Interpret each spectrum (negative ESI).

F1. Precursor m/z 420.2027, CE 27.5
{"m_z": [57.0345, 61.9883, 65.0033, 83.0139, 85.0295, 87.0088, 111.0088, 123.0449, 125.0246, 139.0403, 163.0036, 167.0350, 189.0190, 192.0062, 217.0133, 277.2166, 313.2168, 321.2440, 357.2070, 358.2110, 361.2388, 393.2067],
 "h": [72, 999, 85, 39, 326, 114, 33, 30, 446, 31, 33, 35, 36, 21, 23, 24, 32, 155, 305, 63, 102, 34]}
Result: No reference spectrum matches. Formula candidates: C22H30NO7- 0.87. Under C22H30NO7-: assigned ions: 125.0246 C6H5O3-, 87.0088 C3H3O3-, 85.0295 C4H5O2-, 65.0033 C4HO-, 57.0345 C3H5O-.

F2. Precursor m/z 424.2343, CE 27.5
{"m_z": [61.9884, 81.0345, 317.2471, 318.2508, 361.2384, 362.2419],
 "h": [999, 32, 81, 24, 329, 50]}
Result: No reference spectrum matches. Formula candidates: C22H34NO7- 0.88.

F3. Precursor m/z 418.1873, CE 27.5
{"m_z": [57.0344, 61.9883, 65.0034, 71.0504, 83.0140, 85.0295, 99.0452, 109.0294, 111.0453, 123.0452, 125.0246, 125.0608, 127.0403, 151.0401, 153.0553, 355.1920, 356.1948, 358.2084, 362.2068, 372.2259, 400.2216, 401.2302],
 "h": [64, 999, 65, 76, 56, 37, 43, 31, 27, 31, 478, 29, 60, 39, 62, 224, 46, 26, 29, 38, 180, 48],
 "annotation": ["C3H5O-", "", "C4HO-", "C4H7O-", "C4H3O2-", "", "C5H7O2-", "", "", "", "C6H5O3-", "", "C6H7O3-", "", "C8H9O3-", "", "", "", "", "", "", ""]}
Result: Best ion formula, uncertain: C22H28NO7-. Confidence 0.65.

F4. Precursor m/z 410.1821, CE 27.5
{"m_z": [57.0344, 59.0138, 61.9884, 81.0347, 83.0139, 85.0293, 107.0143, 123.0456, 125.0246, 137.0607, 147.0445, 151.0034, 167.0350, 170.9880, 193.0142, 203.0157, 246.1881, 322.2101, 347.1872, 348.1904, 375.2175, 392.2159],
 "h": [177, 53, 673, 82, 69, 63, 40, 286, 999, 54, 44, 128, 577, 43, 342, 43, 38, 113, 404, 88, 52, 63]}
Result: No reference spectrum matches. Formula candidates: C20H28NO8- 0.89. Under C20H28NO8-: main product ions: 193.0142 C9H5O5-, 167.0350 C8H7O4-, 147.0445 C9H7O2-, 137.0607 C8H9O2-, 125.0246 C6H5O3-, 123.0456 C7H7O2-, 85.0293 C4H5O2-, 83.0139 C4H3O2-, 81.0347 C5H5O-, 59.0138 C2H3O2-, 57.0344 C3H5O-.

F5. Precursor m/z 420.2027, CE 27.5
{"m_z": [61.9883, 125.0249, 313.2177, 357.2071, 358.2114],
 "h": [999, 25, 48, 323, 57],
 "annotation": ["", "", "C21H29O2- (loss of CHNO5)", "", ""]}
Result: Best ion formula, uncertain: C22H30NO7-. Confidence 0.68.

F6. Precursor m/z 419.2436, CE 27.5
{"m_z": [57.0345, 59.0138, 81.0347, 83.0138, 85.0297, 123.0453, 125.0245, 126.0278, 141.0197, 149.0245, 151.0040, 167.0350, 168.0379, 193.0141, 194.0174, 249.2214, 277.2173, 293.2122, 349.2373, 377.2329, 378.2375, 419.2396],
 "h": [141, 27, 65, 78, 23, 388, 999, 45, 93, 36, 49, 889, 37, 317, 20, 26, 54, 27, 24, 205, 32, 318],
 "annotation": ["C3H5O-", "", "C5H5O-", "C4H3O2-", "", "C7H7O2-", "C6H5O3-", "", "C6H5O4-", "", "", "C8H7O4-", "", "C9H5O5-", "", "", "C18H29O2- (loss of C6H6O4)", "", "", "", "", ""]}
Result: Best ion formula, uncertain: C24H35O6-. Confidence 0.82.

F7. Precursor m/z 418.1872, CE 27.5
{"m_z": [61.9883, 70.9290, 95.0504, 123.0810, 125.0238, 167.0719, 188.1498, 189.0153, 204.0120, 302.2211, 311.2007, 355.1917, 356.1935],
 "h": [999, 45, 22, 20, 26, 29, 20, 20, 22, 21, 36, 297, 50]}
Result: Best ion formula, uncertain: C22H28NO7-. Confidence 0.57.

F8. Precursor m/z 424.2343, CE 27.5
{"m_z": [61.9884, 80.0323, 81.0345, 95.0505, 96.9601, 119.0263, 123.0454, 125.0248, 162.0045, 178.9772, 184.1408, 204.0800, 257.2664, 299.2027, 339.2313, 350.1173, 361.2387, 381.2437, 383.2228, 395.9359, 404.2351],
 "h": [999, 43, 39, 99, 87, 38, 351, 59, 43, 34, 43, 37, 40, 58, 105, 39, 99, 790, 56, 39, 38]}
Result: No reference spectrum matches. No confident formula. Low-mass fragments fit 125.0248 C6H5O3-, 123.0454 C7H7O2-, 95.0505 C6H7O-.

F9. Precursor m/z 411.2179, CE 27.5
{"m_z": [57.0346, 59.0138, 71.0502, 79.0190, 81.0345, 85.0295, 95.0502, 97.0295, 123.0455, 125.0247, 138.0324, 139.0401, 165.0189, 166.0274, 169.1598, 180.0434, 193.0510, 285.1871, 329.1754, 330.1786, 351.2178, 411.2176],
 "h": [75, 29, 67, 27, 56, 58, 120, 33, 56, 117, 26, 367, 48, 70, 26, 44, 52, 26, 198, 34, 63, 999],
 "annotation": ["C3H5O-", "C2H3O2-", "C4H7O-", "C5H3O-", "C5H5O-", "C4H5O2-", "C6H7O-", "C5H5O2-", "C7H7O2-", "C6H5O3-", "", "C7H7O3-", "C8H5O4-", "C8H6O4-•", "C11H21O-", "C9H8O4-•", "C10H9O4-", "C19H25O2- (loss of C6H6O3)", "", "", "", "precursor"]}
Result: Likely formula C25H32O5 ([M-H]-, ion C25H31O5-). Confidence 0.83.

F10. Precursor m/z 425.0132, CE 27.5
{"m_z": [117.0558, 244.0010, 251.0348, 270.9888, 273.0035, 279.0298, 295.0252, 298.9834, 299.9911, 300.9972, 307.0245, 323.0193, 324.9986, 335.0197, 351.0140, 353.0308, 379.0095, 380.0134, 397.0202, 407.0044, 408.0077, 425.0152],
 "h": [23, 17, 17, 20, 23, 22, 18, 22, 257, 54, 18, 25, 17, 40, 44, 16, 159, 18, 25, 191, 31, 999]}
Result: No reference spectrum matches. No confident formula. Neutral losses: H2O to 407.0044, CH2O2 to 379.0095, C2H2O3 to 351.0140. Low-mass fragments fit 117.0558 C5H9O3-.

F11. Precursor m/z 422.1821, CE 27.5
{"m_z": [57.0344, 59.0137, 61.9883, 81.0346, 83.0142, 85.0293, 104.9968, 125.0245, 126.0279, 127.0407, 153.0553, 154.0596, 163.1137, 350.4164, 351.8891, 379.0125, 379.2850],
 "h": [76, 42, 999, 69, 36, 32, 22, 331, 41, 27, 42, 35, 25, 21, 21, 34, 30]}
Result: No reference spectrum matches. Formula candidates: C21H28NO8- 0.90. Under C21H28NO8-: peaks explained: 153.0553 C8H9O3-, 125.0245 C6H5O3-, 81.0346 C5H5O-, 59.0137 C2H3O2-, 57.0344 C3H5O-.

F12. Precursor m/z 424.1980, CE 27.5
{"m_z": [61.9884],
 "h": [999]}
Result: Best ion formula, uncertain: C21H30NO8-. Confidence 0.79.

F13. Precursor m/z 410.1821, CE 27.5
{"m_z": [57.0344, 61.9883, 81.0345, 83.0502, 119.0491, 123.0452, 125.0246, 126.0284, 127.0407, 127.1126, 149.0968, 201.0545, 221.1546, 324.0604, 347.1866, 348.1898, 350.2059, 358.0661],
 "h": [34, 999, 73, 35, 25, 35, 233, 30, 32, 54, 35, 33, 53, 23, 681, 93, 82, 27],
 "annotation": ["", "", "C5H5O-", "", "", "", "C6H5O3-", "", "", "C8H15O-", "", "", "C14H21O2- (loss of C6H7NO6)", "", "", "", "", ""]}
Result: Best ion formula, uncertain: C20H28NO8-. Confidence 0.77.

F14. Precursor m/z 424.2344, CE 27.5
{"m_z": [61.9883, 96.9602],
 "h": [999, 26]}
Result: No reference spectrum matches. Formula candidates: C22H34NO7- 0.67.

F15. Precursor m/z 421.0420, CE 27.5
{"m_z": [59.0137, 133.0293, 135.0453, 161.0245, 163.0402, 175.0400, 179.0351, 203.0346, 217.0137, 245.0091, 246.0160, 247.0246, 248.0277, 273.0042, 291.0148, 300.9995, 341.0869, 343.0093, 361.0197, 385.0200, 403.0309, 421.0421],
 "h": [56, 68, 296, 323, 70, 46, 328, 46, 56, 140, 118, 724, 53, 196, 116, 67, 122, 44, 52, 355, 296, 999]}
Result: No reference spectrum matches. No confident formula. Neutral losses: C6H8O6 to 245.0091. Low-mass fragments fit 59.0137 C2H3O2-.

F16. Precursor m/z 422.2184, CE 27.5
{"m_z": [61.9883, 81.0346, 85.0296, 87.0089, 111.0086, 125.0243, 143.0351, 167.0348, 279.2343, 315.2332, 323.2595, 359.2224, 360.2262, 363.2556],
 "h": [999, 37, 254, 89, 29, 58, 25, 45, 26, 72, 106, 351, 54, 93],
 "annotation": ["", "", "C4H5O2-", "C3H3O3-", "", "C6H5O3-", "", "C8H7O4-", "", "C21H31O2- (loss of CHNO5)", "", "", "", ""]}
Result: Best ion formula, uncertain: C22H32NO7-. Confidence 0.73.

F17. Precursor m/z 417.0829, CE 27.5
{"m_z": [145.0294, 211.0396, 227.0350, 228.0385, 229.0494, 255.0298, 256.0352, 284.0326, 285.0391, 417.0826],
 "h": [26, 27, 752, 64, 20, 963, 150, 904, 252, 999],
 "annotation": ["", "", "C13H7O4- (loss of C7H10O6)", "", "", "", "", "C15H8O6-•", "", "precursor"]}
Result: Likely Juglanin, O=c1c(OC2OC(CO)C(O)C2O)c(-c2ccc(O)cc2)oc2cc(O)cc(O)c12 or a close isomer (C20H18O10, [M-H]-). Class: Flavonoids. Confidence 0.85.
Possible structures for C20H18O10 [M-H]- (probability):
- Juglanin, O=c1c(OC2OC(CO)C(O)C2O)c(-c2ccc(O)cc2)oc2cc(O)cc(O)c12, p=0.20
- Kaempferol-3-O-arabinoside, O=c1c(OC2OCC(O)C(O)C2O)c(-c2ccc(O)cc2)oc2cc(O)cc(O)c12, p=0.14
- something else, p=0.66

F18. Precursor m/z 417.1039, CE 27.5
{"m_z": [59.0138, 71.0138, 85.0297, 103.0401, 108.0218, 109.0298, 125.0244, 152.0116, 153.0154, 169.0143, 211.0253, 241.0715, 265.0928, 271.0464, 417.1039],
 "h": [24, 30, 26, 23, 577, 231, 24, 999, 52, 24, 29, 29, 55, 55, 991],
 "annotation": ["", "", "", "", "C6H4O2-•", "C6H5O2-", "", "C7H4O4-•", "", "", "", "", "C10H17O8- (loss of C7H4O4)", "C11H11O8- (loss of C6H10O4)", "precursor"]}
Result: [M-H]- of C17H22O12; a weak lead is O=C(O)c1cc(OC2OCC(O)C(O)C2OC2OCC(O)(CO)C2O)ccc1O or something close to it. Class: Organooxygen compounds. Confidence 0.52.
Possible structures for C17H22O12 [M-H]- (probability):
- O=C(O)c1cc(OC2OCC(O)C(O)C2OC2OCC(O)(CO)C2O)ccc1O, p=0.30
- something else, p=0.70

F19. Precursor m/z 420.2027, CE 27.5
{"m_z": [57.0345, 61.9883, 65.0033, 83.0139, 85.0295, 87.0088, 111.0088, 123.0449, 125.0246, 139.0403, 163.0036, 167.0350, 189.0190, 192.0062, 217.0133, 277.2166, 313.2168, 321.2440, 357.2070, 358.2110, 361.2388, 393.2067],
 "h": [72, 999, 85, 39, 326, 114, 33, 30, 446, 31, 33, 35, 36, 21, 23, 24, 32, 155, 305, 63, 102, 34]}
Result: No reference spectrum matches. Formula candidates: C22H30NO7- 0.87. Under C22H30NO7-: fragments: 125.0246 C6H5O3-, 87.0088 C3H3O3-, 85.0295 C4H5O2-, 65.0033 C4HO-, 57.0345 C3H5O-.

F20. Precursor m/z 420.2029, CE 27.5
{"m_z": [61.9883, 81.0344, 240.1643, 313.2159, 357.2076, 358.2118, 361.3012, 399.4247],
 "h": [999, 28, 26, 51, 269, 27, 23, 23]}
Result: Best ion formula, uncertain: C22H30NO7-. Confidence 0.68.

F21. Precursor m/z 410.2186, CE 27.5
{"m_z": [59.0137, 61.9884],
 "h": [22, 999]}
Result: Best ion formula, uncertain: C21H32NO7-. Confidence 0.90.

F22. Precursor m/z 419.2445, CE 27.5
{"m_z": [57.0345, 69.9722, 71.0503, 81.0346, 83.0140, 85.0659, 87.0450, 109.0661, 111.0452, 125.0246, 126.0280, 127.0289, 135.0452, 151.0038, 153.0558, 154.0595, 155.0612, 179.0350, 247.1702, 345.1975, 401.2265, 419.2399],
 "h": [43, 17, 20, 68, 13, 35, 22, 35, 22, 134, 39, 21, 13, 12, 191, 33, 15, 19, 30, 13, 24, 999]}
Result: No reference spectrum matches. Formula candidates: C24H35O6- 0.80. Under C24H35O6-: main product ions: 247.1702 C16H23O2-, 179.0350 C9H7O4-, 153.0558 C8H9O3-, 135.0452 C8H7O2-, 125.0246 C6H5O3-, 111.0452 C6H7O2-, 109.0661 C7H9O-, 87.0450 C4H7O2-, 85.0659 C5H9O-, 83.0140 C4H3O2-, 81.0346 C5H5O-, 71.0503 C4H7O-, 57.0345 C3H5O-.

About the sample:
Study organism: Syzygium hancei
Mass spectrometer: Q Exactive
Title: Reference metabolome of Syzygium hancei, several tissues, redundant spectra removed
